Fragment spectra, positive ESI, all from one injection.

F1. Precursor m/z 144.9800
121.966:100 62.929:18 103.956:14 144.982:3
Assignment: Reads as inorganic or metal-containing ion. This scan alone may not settle the call. Confidence 0.78. Elutes at 9.5 min.

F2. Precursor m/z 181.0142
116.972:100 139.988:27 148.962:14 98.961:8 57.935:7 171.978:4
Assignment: Reads as inorganic or metal-containing ion. Confidence 0.80. Elutes at 9.4 min.

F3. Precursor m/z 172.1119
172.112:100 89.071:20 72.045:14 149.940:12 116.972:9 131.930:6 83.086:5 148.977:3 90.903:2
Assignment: Best ion formula, uncertain: C12H14N+. May be an in-source fragment. Elutes at 9.3 min.

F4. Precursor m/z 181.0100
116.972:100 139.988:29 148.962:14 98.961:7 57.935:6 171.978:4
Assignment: Reads as inorganic or metal-containing ion. Confidence 0.80. Elutes at 9.6 min.

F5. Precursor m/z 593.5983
310.310:100[C20H40NO+] 309.326:33[C20H41N2+] 327.337:27[C20H43N2O+] 311.313:10 593.593:3[C38H77N2O2+ precursor] 339.967:2 328.342:2 460.781:2 196.069:2
Assignment: [M+H]+ of C38H76N2O2; probably CCCCCCCCCCCCCCCCCC(=O)NCCNC(=O)CCCCCCCCCCCCCCCCC or a near isomer. Class: Fatty Acyls. Confidence 0.75. Elutes at 9.6 min.
Possible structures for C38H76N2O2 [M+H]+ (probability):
0.75 CCCCCCCCCCCCCCCCCC(=O)NCCNC(=O)CCCCCCCCCCCCCCCCC
0.25 something else

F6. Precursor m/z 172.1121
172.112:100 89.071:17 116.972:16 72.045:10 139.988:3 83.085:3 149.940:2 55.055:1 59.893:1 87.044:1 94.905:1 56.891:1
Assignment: No confident match or formula. Elutes at 9.7 min.

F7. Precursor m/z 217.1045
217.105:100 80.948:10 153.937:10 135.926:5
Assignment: Reads as inorganic or metal-containing ion. Confidence 0.80. Elutes at 9.2 min.

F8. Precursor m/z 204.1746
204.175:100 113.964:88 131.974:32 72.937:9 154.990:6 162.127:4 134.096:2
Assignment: Best ion formula, uncertain: C14H22N+. This scan alone may not settle the call. Some main peaks are unassigned, so the spectrum may be mixed. Elutes at 9.3 min.

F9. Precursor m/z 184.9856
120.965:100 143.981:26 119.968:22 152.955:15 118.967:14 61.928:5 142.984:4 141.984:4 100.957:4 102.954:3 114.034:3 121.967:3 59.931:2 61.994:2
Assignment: Reads as inorganic or metal-containing ion. Confidence 0.80. Elutes at 9.5 min.

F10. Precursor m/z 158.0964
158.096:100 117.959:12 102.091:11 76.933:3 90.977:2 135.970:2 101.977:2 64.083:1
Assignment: Reads as inorganic or metal-containing ion. This scan alone may not settle the call. Confidence 0.78. Elutes at 9.5 min.

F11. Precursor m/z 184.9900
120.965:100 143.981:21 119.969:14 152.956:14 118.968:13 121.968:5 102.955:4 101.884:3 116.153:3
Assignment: Reads as inorganic or metal-containing ion. Confidence 0.80. Elutes at 9.3 min.

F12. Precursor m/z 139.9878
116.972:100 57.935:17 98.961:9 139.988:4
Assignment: Reads as inorganic or metal-containing ion. Confidence 0.80. Elutes at 9.6 min.

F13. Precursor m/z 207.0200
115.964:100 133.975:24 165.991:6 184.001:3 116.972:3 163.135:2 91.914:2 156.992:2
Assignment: Reads as inorganic or metal-containing ion. This scan alone may not settle the call. Confidence 0.78. Elutes at 9.3 min.

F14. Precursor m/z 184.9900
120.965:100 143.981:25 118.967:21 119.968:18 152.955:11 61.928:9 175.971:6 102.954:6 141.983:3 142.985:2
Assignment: Reads as inorganic or metal-containing ion. Confidence 0.80. Elutes at 9.6 min.

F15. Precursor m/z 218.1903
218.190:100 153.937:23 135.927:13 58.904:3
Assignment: Best ion formula, uncertain: C15H24N+. This scan alone may not settle the call. Elutes at 9.7 min.

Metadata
Source: Rattus
MS platform: Q Exactive
Preparation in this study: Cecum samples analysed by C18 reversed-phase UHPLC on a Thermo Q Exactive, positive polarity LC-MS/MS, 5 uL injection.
Material: cecum
Method: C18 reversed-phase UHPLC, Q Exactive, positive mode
Data set: SEED - Rat Cecum
Tags: SEED, CMI, rat, cecum
MassIVE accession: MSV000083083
